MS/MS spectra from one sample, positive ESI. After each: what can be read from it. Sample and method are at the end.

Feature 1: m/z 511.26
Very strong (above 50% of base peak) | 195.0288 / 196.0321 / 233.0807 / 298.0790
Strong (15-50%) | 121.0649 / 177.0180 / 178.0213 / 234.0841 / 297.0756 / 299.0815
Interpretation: Tentative composition C30H37O7+. What was isolated is the M+2 isotope of that ion. Estimated probability 0.61. Eluted at 345 s.

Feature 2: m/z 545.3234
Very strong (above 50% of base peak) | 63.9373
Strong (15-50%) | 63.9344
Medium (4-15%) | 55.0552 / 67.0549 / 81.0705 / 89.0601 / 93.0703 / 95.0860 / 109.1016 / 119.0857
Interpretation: Small ions: 119.0857 C9H11+, 109.1016 C8H13+, 95.0860 C7H11+, 93.0703 C7H9+, 89.0601 C4H9O2+, 81.0705 C6H9+, 67.0549 C5H7+. No formula scored well. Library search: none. Eluted at 420 s.

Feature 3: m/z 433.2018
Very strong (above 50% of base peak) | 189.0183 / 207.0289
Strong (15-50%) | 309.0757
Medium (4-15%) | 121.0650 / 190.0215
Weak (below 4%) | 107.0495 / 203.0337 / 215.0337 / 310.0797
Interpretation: Small ions: 121.0650 C8H9O+. No formula scored well. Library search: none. Eluted at 429 s.

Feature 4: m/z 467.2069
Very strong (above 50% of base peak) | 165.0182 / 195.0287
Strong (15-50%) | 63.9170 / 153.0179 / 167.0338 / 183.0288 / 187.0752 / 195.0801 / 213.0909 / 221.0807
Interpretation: Reads as calcium adduct ion (CaC18H38N3O6Cl+). Estimated probability 0.54. Eluted at 359 s.

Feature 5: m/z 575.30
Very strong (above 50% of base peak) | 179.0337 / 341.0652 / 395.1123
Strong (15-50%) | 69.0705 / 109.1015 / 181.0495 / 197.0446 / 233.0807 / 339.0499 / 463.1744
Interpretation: Small ions: 109.1015 C8H13+, 69.0705 C5H9+. No formula scored well. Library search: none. Eluted at 418 s.

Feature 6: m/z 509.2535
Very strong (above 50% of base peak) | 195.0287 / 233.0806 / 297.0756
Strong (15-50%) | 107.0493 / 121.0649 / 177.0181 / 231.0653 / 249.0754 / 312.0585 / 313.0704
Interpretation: Small ions: 121.0649 C8H9O+, 107.0493 C7H7O+. No formula scored well. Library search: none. Eluted at 386 s.

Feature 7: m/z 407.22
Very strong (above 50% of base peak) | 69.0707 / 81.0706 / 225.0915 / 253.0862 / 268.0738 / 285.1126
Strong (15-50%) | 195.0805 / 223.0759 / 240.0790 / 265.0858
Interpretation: Likely metal adduct ion. Estimated probability 0.67. Eluted at 416 s.

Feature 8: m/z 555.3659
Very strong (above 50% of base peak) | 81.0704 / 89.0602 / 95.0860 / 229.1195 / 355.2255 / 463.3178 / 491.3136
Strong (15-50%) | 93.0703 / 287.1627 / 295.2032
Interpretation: Small ions: 95.0860 C7H11+, 93.0703 C7H9+, 89.0602 C4H9O2+, 81.0704 C6H9+. Often a marker: 89.0602 (polyethylene glycol unit); isomers are possible. No formula scored well. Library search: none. Eluted at 442 s.

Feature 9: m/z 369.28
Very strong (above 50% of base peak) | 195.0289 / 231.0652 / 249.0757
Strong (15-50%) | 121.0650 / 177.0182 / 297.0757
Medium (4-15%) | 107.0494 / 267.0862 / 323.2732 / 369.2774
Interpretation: Small ions: 121.0650 C8H9O+, 107.0494 C7H7O+. No formula scored well. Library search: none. Eluted at 413 s.

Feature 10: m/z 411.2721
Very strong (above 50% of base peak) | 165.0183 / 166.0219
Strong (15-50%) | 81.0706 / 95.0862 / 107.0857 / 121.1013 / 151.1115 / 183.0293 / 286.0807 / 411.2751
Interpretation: Small ions: 151.1115 C10H15O+, 107.0857 C8H11+, 95.0862 C7H11+, 81.0706 C6H9+. No formula scored well. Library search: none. Eluted at 371 s.

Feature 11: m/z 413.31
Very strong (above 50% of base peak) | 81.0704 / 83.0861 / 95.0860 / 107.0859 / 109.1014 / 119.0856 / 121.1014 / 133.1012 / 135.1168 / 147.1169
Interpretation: Small ions: 147.1169 C11H15+, 135.1168 C10H15+, 133.1012 C10H13+, 119.0856 C9H11+, 109.1014 C8H13+, 107.0859 C8H11+, 95.0860 C7H11+, 83.0861 C6H11+, 81.0704 C6H9+. No formula scored well. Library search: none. Eluted at 400 s.

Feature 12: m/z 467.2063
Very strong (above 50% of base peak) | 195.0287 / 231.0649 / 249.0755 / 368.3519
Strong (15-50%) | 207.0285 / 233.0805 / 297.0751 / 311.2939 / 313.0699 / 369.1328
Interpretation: No formula scored well. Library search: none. Eluted at 402 s.

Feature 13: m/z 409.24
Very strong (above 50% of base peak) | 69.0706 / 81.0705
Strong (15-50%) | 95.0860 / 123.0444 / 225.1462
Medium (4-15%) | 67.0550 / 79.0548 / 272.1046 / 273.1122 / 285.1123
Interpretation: Small ions: 123.0444 C7H7O2+, 95.0860 C7H11+, 81.0705 C6H9+, 79.0548 C6H7+. No formula scored well. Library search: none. Eluted at 415 s.

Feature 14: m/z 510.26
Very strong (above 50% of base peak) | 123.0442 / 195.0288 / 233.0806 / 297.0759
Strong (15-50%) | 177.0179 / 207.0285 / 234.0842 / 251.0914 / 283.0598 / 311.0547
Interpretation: Small ions: 123.0442 C7H7O2+. No formula scored well. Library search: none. Eluted at 377 s.

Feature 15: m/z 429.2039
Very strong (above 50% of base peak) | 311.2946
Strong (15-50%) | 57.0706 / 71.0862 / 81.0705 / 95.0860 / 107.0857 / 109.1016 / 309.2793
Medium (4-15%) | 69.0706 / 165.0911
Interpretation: Small ions: 109.1016 C8H13+, 107.0857 C8H11+, 95.0860 C7H11+, 81.0705 C6H9+. No formula scored well. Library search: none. Eluted at 415 s.

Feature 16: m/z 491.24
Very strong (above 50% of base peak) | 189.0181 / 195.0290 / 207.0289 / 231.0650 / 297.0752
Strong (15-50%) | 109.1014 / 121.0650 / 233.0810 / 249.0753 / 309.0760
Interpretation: Small ions: 121.0650 C8H9O+, 109.1014 C8H13+. No formula scored well. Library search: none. Eluted at 362 s.

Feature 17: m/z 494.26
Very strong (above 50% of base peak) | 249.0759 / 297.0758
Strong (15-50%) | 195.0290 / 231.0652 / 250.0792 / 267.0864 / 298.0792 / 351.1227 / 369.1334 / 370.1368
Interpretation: Tentative composition C30H37O6+. What was isolated is the M+1 isotope of that ion. Estimated probability 0.73. Eluted at 411 s.

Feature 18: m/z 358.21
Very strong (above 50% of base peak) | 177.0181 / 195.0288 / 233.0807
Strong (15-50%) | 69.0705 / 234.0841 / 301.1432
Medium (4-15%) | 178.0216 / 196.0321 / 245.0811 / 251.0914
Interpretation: Tentative composition C22H29O4+. What was isolated is the M+1 isotope of that ion. Estimated probability 0.85. Eluted at 380 s.

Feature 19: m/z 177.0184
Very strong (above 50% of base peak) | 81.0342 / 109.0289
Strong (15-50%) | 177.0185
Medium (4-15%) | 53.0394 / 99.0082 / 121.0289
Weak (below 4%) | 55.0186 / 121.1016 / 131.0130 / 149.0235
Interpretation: Small ions: 99.0082 C4H3O3+, 81.0342 C5H5O+. No formula scored well. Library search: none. Eluted at 422 s.

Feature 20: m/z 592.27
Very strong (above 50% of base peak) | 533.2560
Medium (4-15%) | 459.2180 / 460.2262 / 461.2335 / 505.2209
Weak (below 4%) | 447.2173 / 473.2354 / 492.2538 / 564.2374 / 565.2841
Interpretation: No formula scored well. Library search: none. Eluted at 452 s.

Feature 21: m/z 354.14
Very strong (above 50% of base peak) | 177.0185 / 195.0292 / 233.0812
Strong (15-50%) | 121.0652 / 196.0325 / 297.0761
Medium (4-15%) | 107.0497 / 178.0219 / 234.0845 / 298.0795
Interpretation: Small ions: 121.0652 C8H9O+, 107.0497 C7H7O+. No formula scored well. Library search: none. Eluted at 422 s.

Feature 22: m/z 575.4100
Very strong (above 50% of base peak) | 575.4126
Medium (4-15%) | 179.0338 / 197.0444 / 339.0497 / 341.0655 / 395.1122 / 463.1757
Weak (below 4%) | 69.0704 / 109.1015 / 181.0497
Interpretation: Small ions: 109.1015 C8H13+, 69.0704 C5H9+. No formula scored well. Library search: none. Eluted at 419 s.

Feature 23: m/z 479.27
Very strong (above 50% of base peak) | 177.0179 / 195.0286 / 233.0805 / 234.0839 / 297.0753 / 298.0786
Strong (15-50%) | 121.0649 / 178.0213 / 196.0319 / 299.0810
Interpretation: Tentative composition C30H37O5+. What was isolated is the M+2 isotope of that ion. Eluted at 422 s.

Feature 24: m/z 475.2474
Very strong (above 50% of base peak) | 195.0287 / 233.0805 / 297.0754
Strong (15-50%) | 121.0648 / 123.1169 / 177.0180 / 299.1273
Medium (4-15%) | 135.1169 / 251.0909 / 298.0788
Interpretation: Small ions: 135.1169 C10H15+, 123.1169 C9H15+, 121.0648 C8H9O+. No formula scored well. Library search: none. Eluted at 398 s.

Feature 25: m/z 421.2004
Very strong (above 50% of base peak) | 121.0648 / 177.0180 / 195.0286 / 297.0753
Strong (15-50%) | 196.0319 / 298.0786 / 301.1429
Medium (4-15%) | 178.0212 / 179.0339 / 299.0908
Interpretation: Small ions: 121.0648 C8H9O+. No formula scored well. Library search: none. Eluted at 422 s.

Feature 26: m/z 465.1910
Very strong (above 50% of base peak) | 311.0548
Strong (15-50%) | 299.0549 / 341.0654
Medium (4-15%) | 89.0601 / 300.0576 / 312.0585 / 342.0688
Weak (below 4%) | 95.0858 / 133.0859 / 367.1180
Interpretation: Small ions: 89.0601 C4H9O2+. No formula scored well. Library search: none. Eluted at 427 s.

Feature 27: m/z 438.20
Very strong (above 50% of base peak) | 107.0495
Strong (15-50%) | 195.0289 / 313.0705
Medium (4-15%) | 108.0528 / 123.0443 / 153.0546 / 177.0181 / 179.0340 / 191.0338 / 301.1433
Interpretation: Small ions: 153.0546 C8H9O3+, 123.0443 C7H7O2+, 107.0495 C7H7O+. No formula scored well. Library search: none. Eluted at 395 s.

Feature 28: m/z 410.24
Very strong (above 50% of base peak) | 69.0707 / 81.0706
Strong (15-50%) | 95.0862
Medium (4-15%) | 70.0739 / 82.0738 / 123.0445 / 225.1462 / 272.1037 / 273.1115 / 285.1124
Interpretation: Small ions: 123.0445 C7H7O2+, 95.0862 C7H11+. No formula scored well. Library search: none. Eluted at 415 s.

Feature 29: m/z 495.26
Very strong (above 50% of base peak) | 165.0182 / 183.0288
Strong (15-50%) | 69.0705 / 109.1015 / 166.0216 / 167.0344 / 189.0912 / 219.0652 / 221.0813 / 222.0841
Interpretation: Small ions: 109.1015 C8H13+, 69.0705 C5H9+. No formula scored well. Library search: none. Eluted at 360 s.

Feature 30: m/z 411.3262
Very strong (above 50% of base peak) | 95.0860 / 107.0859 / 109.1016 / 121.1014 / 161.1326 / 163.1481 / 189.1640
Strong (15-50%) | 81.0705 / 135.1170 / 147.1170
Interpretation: Small ions: 163.1481 C12H19+, 161.1326 C12H17+, 147.1170 C11H15+, 135.1170 C10H15+, 109.1016 C8H13+, 107.0859 C8H11+, 95.0860 C7H11+, 81.0705 C6H9+. No formula scored well. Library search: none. Eluted at 435 s.

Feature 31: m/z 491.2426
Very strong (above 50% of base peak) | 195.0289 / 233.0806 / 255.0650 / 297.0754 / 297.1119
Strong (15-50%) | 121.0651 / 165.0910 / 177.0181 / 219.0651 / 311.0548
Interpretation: Small ions: 121.0651 C8H9O+. No formula scored well. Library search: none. Eluted at 423 s.

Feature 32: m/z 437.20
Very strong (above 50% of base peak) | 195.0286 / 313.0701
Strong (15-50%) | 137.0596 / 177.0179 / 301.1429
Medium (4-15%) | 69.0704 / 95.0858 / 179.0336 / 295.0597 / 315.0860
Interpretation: Small ions: 95.0858 C7H11+, 69.0704 C5H9+. No formula scored well. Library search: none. Eluted at 403 s.

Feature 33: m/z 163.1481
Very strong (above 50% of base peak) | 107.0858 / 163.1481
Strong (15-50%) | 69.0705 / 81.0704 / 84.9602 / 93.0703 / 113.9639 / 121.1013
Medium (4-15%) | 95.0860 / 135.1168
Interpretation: Small ions: 135.1168 C10H15+, 107.0858 C8H11+, 95.0860 C7H11+, 93.0703 C7H9+, 81.0704 C6H9+, 69.0705 C5H9+. No formula scored well. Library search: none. Eluted at 368 s.

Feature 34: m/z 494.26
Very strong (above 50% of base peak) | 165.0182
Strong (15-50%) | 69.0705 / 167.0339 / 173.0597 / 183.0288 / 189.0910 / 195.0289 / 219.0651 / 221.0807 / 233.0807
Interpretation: Small ions: 69.0705 C5H9+. No formula scored well. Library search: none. Eluted at 359 s.

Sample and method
Organism or sample type: Euphorbiaceae
Acquired on: Q-Exactive Plus
Preparation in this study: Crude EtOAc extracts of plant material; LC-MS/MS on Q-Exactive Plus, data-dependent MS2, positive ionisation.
Extract: ethyl acetate
Material: plant crude extract
Method: Q-Exactive Plus, ddMS2, positive mode
Setting: New Caledonia
Title: New Caledonian Euphorbiaceae part2
